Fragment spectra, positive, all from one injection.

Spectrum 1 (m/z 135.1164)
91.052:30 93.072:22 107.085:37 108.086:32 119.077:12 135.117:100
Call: The ion is C10H15+. Observed at 6.3 min.

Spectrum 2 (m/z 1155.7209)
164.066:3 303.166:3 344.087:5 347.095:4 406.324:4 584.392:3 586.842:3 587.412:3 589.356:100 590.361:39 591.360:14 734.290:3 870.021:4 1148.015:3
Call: The ion is C56H108NaO22+. This ion alone may not settle the call. Much of the strong signal is not assigned to this ion. Observed at 6.3 min.

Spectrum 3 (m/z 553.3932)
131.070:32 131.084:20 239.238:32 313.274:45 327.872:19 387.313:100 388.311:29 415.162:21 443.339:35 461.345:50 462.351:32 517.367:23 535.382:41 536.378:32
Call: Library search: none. No formula scored well. Precursor loses H2O to 535.382. Observed at 6.4 min.

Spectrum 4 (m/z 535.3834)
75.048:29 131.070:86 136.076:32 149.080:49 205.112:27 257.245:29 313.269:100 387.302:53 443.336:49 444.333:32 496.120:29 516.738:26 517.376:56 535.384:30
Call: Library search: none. No formula scored well. Observed at 6.5 min.

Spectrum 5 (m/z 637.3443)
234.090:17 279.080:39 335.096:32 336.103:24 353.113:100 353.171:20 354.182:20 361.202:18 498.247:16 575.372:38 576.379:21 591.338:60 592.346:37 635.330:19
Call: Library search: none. Candidate ion formulas, none certain: C31H49N4O10+ 0.24. Precursor loses CH2O2 to 591.338. Observed at 6.6 min.

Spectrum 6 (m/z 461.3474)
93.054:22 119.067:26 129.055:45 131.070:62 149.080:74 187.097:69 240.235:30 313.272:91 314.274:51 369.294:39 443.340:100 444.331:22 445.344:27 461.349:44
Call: The ion is C25H49O7+. This ion alone may not settle the call. Observed at 6.7 min.

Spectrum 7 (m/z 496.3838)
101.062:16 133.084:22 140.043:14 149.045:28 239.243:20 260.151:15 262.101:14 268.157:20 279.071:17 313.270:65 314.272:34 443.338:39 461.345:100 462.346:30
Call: Best ion formula, uncertain: C25H54NO8+. This ion alone may not settle the call. Observed at 6.7 min.

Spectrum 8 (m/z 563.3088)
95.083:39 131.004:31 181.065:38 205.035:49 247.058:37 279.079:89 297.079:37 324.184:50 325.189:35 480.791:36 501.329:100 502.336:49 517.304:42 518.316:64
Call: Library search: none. No formula scored well. Precursor loses CH2O2 to 517.304. Observed at 6.7 min.

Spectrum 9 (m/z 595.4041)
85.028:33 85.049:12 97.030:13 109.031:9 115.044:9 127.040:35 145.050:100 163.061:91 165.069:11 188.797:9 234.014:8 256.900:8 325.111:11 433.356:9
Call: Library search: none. No formula scored well. Low-mass fragments fit 97.030 C5H5O2+. Observed at 6.7 min.

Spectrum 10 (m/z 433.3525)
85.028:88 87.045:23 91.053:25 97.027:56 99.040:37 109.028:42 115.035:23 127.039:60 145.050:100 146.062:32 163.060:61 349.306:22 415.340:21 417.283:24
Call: Best ion formula, uncertain: C24H49O6+. Much of the strong signal is not assigned to this ion. Observed at 6.7 min.

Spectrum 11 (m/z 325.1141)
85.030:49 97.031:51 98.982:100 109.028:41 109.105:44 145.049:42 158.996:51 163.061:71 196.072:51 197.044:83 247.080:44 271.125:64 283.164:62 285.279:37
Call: The ion is C12H21O10+. Observed at 7.0 min.

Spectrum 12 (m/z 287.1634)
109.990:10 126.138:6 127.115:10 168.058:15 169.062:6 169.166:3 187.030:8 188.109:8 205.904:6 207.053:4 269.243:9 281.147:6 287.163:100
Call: Best ion formula, uncertain: C16H24NaO3+. This ion alone may not settle the call. Observed at 7.0 min.

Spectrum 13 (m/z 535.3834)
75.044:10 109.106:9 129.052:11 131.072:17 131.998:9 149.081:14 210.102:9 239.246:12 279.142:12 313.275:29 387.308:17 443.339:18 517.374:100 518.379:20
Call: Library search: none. Candidate ion formulas, none certain: C29H51N4O5+ 0.17; C27H52N4NaO5+ 0.12. Precursor loses H2O to 517.374. Low-mass fragments fit 75.044 C3H7O2+. Observed at 7.1 min.

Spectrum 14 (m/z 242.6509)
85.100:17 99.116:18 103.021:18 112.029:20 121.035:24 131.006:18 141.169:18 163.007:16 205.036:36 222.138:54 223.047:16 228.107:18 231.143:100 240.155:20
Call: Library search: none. No formula scored well. Observed at 7.1 min.

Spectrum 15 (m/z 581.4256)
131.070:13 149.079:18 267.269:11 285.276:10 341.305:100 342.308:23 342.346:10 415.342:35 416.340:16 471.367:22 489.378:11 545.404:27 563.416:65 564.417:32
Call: Best ion formula, uncertain: C30H61O10+. Observed at 7.2 min.
Peak formulas, by exact mass: m/z 131.070 C6H11O3+; m/z 267.269 C18H35O+; m/z 341.305 C21H41O3+; m/z 415.342 C24H47O5+; m/z 471.367 C27H51O6+; m/z 489.378 C27H53O7+ (C3H8O3 lost); m/z 545.404 C30H57O8+ (2 H2O lost); m/z 563.416 C30H59O9+ (H2O lost)
Possible structures for C30H60O10 [M+H]+ (probability): CCCCCCCCCCCCCCCCCC(=O)OCC(O)COCC(O)COCC(O)COCC(O)CO, p=38%; CCCCCCCCCCCCCCCCCC(=O)OCC(COCC(O)CO)OCC(CO)OCC(O)CO, p=7%; CC(C)CCCCCCCCCCCCCCC(=O)OCC(O)COCC(O)COCC(O)COCC(O)CO, p=6%; other, p=49%

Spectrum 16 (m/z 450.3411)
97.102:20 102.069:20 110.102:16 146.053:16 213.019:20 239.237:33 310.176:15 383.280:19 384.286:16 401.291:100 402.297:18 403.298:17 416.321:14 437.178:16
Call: C23H48NO7+; most likely C23H44O7 as [M+NH4]+. No structure assigned. Observed at 7.2 min.
Peak formulas, by exact mass: m/z 97.102 C7H13+; m/z 239.237 C16H31O+; m/z 383.280 C22H39O5+ (CH9NO2 lost); m/z 401.291 C22H41O6+ (CH7NO lost)
Possible structures for C23H44O7 [M+NH4]+ (probability): CCCCCCCCCCCCCCCC(=O)OCC1OC(OC)C(O)C(O)C1O, p=38%; CCCCCCCCCCCCCCCC(=O)OC1C(OC)OC(CO)C(O)C1O, p=7%; CCCCCCCCCCCCCCCC(=O)OC1C(CO)OC(OC)C(O)C1O, p=6%; CCCCCCCCCCCCCCCC(=O)OC1C(O)C(CO)OC(OC)C1O, p=6%; other, p=43%

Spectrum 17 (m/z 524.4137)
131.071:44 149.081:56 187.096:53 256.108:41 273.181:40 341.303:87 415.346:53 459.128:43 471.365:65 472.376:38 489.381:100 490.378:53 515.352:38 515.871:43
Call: Best ion formula, uncertain: C27H58NO8+. Much of the strong signal is not assigned to this ion. Observed at 7.4 min.

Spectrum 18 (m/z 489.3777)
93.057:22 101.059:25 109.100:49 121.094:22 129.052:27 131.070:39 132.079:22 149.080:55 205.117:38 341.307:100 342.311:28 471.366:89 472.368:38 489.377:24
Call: The ion is C27H53O7+. This ion alone may not settle the call. Observed at 7.4 min.

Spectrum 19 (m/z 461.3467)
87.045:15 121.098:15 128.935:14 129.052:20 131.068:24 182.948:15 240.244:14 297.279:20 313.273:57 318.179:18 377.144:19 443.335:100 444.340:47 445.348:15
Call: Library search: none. No formula scored well. Precursor loses H2O to 443.335. Low-mass fragments fit 87.045 C4H7O2+. Observed at 7.4 min.

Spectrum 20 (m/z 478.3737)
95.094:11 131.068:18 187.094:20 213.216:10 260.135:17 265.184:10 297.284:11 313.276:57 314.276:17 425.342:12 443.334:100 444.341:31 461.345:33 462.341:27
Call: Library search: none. No formula scored well. Precursor loses NH3 to 461.345, H2O + NH3 to 443.334. Observed at 7.4 min.

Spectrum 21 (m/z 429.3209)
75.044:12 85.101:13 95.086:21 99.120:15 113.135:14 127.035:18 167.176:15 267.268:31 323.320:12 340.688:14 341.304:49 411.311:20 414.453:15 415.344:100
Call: Best ion formula, uncertain: C24H45O6+. Much of the strong signal is not assigned to this ion. Observed at 7.8 min.

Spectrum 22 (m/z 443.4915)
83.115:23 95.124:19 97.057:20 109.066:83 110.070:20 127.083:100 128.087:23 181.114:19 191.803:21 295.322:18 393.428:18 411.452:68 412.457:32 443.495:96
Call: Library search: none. No formula scored well. Low-mass fragments fit 109.066 C7H9O+. Observed at 7.9 min.

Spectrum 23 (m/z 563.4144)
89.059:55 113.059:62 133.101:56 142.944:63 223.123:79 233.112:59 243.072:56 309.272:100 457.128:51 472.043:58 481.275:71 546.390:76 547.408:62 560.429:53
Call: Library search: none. No formula scored well. Precursor loses NH3 to 546.390. Low-mass fragments fit 133.101 C10H13+, 89.059 C4H9O2+. Observed at 8.0 min.

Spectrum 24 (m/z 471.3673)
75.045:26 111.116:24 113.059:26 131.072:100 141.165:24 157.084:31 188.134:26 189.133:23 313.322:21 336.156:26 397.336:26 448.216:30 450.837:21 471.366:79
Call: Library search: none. No formula scored well. Low-mass fragments fit 141.165 C10H21+, 111.116 C8H15+, 75.045 C3H7O2+. Observed at 8.1 min.

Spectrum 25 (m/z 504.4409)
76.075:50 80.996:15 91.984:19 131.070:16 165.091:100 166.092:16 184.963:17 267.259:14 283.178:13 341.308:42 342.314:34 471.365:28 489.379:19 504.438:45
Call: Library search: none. Candidate ion formulas, none certain: C32H58NO3+ 0.31. Low-mass fragments fit 76.075 C3H10NO+. Observed at 8.1 min.

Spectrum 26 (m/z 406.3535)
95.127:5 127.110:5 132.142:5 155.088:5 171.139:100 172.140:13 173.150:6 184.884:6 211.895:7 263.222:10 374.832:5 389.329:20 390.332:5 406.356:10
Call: C22H48NO5+; most likely C22H44O5 as [M+NH4]+. No structure assigned. A better scan would help confirm this. Observed at 8.2 min.
Peak formulas, by exact mass: m/z 171.139 C10H19O2+; m/z 263.222 C14H31O4+; m/z 389.329 C22H45O5+ (NH3 lost); m/z 406.356 C22H48NO5+ (precursor)
Possible structures for C22H44O5 [M+NH4]+ (probability): CCCCCCCCCCCCCCOCCOCCOCCOC(C)=O (in silico), p=14%; other, p=86%

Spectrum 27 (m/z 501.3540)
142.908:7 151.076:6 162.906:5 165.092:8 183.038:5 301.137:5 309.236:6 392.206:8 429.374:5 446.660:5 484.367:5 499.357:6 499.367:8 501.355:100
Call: Best ion formula, uncertain: C26H54KO6+. This ion alone may not settle the call. Observed at 8.3 min.

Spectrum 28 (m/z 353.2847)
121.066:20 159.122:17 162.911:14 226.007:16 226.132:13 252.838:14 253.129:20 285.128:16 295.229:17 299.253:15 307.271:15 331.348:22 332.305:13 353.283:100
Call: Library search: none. No formula scored well. Precursor loses 3 H2O to 299.253. Low-mass fragments fit 121.066 C8H9O+. Observed at 8.3 min.

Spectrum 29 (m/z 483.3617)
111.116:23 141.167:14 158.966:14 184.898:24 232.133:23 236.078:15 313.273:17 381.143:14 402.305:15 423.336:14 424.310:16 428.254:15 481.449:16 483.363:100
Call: Best ion formula, uncertain: C26H52NaO6+. This ion alone may not settle the call. Much of the strong signal is not assigned to this ion. Observed at 8.4 min.

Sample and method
Source given for the study: Homo sapiens
Instrument: maXis
Study design: Personal beauty products brought in by volunteers were analysed by LC-MS/MS to catalogue ingredients that later appear on skin. The products were sampled before the study (T0) and when volunteers returned to their normal routine (weeks 7-9). Each run is one product from one volunteer.
This injection: material: personal beauty product; method: UPLC-Q-TOF maXis positive mode
Project: Personal Beauty products used during T0 and T7-T9
